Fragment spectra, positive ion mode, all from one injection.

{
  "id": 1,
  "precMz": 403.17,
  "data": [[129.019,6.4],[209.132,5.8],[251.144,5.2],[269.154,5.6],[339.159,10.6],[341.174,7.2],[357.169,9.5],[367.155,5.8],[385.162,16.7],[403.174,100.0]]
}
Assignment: Fragments with one fitting formula: 129.019 C5H5O4+. Observed at 380 s.

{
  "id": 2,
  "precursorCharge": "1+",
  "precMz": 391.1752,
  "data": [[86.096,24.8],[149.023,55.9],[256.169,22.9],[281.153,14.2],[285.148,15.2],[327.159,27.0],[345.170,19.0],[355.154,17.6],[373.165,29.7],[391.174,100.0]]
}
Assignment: Fragments with one fitting formula: 86.096 C5H12N+. Observed at 383 s.

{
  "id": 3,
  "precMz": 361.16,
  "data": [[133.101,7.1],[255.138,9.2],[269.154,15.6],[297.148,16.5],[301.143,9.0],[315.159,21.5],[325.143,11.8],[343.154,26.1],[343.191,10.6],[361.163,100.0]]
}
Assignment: Fragments with one fitting formula: 133.101 C10H13+. Observed at 406 s.

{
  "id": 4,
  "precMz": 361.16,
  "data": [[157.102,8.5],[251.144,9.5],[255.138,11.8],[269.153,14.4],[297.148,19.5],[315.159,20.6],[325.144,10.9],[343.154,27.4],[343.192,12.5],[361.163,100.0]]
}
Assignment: Fragments with one fitting formula: 157.102 C12H13+. Observed at 394 s.

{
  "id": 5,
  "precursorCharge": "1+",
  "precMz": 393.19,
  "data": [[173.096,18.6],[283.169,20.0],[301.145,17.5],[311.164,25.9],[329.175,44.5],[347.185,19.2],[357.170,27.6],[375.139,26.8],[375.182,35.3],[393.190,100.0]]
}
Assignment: No annotation. Observed at 396 s.

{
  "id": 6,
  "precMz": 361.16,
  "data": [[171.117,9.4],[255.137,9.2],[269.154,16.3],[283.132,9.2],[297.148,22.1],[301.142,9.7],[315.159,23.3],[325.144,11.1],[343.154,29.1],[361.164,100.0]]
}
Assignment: Fragments with one fitting formula: 171.117 C13H15+. Observed at 382 s.

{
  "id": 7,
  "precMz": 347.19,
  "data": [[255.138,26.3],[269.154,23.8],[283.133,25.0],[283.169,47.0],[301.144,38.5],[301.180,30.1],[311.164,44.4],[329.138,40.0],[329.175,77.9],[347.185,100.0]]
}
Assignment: Not annotated. Observed at 404 s.

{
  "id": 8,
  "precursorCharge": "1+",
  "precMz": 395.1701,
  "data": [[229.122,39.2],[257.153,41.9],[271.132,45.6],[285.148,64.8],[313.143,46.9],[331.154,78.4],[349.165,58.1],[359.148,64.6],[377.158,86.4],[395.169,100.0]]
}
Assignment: No annotation. Observed at 380 s.

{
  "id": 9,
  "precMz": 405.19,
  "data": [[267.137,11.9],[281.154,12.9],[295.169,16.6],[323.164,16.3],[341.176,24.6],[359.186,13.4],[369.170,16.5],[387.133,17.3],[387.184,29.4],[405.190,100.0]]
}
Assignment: No confident match or formula. Observed at 382 s.

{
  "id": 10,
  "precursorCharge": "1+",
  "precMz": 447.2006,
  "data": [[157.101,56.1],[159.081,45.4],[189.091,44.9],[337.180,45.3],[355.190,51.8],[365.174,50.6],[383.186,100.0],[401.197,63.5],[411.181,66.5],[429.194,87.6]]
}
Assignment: Fragments with one fitting formula: 157.101 C12H13+. Observed at 387 s.

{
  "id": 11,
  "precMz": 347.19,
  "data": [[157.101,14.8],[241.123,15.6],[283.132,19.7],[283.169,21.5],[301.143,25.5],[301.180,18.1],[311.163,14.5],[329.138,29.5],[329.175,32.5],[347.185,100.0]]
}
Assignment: Fragments with one fitting formula: 157.101 C12H13+. Observed at 392 s.

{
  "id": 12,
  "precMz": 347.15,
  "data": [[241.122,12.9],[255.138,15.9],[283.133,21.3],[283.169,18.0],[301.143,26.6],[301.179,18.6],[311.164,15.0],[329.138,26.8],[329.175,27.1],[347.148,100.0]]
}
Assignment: No confident match or formula. Observed at 381 s.

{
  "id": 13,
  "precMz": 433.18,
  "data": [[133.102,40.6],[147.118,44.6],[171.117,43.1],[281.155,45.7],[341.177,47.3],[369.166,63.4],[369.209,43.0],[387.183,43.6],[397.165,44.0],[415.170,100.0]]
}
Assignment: Fragments with one fitting formula: 171.117 C13H15+, 133.102 C10H13+. Observed at 405 s.

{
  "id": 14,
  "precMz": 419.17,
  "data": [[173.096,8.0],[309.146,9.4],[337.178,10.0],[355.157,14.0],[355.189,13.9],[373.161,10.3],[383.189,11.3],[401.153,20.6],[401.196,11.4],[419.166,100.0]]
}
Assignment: Not annotated. Observed at 384 s.

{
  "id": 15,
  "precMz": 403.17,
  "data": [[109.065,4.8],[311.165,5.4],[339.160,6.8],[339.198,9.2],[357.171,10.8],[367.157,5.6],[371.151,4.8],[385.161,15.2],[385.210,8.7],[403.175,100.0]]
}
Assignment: Reads as calcium adduct ion (CaC17H33NO5S+). Observed at 403 s.

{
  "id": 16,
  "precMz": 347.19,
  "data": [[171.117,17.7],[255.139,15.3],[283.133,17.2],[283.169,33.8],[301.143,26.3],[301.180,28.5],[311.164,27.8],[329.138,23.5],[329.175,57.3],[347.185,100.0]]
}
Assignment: Fragments with one fitting formula: 171.117 C13H15+. Observed at 409 s.

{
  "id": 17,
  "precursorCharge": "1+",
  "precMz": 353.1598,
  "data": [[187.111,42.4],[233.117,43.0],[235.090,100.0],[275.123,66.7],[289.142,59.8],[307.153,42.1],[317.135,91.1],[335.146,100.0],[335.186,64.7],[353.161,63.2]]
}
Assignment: Unknown. Observed at 394 s.

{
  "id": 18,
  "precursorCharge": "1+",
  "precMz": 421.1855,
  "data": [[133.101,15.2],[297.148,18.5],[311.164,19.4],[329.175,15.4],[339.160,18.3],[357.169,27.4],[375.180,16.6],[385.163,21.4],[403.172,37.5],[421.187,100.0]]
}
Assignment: Fragments with one fitting formula: 133.101 C10H13+. Observed at 408 s.

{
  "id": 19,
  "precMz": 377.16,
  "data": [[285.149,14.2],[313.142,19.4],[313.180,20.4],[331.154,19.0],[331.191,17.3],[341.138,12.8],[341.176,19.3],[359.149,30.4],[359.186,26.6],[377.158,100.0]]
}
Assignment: Not annotated. Observed at 406 s.

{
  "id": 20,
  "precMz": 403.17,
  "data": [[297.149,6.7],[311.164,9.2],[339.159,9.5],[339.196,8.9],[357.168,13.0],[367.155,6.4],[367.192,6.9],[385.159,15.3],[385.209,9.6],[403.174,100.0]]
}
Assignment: Reads as calcium adduct ion (CaC17H33NO5S+). Observed at 398 s.

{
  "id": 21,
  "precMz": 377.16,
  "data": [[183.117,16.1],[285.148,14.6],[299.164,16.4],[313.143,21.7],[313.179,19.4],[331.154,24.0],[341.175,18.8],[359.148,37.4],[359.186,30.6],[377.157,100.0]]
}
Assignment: Unknown. Observed at 397 s.

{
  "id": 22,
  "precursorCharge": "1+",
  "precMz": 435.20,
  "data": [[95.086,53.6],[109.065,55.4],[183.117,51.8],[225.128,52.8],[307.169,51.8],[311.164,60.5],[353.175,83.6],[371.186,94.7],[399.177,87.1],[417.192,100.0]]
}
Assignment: Fragments with one fitting formula: 109.065 C7H9O+, 95.086 C7H11+. Observed at 405 s.

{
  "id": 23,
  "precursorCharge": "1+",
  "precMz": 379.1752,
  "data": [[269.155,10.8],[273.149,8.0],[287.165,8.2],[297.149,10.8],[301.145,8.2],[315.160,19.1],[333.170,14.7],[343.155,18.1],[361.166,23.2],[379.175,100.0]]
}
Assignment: Unassigned. Observed at 382 s.

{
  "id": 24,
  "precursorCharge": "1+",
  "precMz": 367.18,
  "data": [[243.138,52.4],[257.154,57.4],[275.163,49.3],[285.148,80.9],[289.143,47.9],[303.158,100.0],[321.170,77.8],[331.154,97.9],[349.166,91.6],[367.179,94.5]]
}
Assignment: Reads as calcium adduct ion (CaC18H31O5+). Observed at 397 s.

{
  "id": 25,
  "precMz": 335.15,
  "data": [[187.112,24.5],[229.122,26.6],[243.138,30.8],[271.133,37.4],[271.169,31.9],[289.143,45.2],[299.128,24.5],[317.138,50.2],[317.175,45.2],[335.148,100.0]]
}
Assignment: No annotation. Observed at 383 s.

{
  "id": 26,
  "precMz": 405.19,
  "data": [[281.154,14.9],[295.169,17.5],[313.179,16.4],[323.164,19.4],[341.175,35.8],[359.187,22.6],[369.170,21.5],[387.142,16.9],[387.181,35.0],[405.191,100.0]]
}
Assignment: Unassigned. Observed at 389 s.

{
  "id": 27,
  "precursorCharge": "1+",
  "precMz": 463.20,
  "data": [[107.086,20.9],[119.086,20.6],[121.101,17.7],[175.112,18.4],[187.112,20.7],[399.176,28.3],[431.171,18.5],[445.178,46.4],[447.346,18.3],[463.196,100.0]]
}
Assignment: Fragments with one fitting formula: 121.101 C9H13+, 119.086 C9H11+, 107.086 C8H11+. Observed at 404 s.

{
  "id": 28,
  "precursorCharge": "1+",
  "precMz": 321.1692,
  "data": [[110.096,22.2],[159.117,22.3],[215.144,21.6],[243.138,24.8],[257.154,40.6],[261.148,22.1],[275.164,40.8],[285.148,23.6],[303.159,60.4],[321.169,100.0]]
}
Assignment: Fragments with one fitting formula: 159.117 C12H15+, 110.096 C7H12N+. Observed at 405 s.

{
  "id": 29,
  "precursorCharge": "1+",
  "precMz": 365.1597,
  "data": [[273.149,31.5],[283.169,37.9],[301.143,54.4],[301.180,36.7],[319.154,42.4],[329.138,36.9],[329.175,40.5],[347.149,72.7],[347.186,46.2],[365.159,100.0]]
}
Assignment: Unassigned. Observed at 381 s.

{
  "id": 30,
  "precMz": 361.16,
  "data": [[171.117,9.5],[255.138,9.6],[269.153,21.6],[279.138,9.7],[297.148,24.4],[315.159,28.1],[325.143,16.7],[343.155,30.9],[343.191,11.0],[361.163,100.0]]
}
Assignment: Reads as calcium adduct ion (CaC15H31NO4S+). Observed at 400 s.

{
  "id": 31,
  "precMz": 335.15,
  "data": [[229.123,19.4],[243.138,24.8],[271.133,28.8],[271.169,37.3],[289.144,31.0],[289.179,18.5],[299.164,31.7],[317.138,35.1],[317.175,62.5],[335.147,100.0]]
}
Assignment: Unassigned. Observed at 391 s.

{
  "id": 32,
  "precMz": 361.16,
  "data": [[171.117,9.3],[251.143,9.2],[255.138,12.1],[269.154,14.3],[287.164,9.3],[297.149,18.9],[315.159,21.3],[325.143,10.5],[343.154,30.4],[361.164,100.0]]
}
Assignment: Fragments with one fitting formula: 171.117 C13H15+. Observed at 387 s.

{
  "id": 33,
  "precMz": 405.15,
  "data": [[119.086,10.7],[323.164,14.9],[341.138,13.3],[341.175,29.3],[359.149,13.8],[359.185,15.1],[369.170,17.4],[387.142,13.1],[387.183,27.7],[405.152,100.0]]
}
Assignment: Reads as metal adduct ion. Observed at 379 s.

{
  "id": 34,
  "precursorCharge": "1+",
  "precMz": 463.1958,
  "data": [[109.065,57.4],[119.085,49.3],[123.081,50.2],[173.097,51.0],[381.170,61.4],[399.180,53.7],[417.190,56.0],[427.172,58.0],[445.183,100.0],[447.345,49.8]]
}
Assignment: Fragments with one fitting formula: 123.081 C8H11O+, 119.085 C9H11+, 109.065 C7H9O+. Observed at 377 s.

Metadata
Species named by the depositors: Pseudonitzschia
MS platform: Q-Exactive
Study: Pseudonitzschia Metabolomes
Accession: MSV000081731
